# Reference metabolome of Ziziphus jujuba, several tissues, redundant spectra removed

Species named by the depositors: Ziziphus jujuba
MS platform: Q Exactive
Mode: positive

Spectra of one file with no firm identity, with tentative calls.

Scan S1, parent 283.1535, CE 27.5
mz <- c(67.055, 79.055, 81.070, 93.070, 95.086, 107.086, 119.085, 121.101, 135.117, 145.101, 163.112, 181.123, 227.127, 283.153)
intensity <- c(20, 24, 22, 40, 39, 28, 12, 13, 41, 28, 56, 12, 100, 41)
annotation <- c("C5H7+", "C6H7+", "C6H9+", "C7H9+", "C7H11+", "C8H11+", "C9H11+", "C9H13+", "C10H15+", "C11H13+", "C11H15O+", "C11H17O2+", "C12H19O4+ loss of C3H4O", "C15H23O5+ precursor")
What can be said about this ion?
Likely formula C15H22O5 ([M+H]+, ion C15H23O5+).

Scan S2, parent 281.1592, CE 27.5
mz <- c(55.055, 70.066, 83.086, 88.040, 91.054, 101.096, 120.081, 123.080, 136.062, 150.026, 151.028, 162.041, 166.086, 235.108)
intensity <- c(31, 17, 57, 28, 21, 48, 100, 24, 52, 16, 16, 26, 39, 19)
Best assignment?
Losses from the precursor: C6H12O6 to 101.096. Low-mass fragments fit 120.081 C8H10N+, 101.096 C6H13O+, 91.054 C7H7+, 88.040 C3H6NO2+, 83.086 C6H11+. Commonly read as 120.081 (phenylalanine immonium), 91.054 (benzyl or tropylium), though other structures fit. No formula scored well. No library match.

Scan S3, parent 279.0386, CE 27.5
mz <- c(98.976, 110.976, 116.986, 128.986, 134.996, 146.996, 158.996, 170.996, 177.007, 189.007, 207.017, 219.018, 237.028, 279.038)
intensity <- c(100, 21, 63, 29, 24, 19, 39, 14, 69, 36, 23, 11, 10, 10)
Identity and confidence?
Likely calcium adduct ion: CaC8H15O8+.
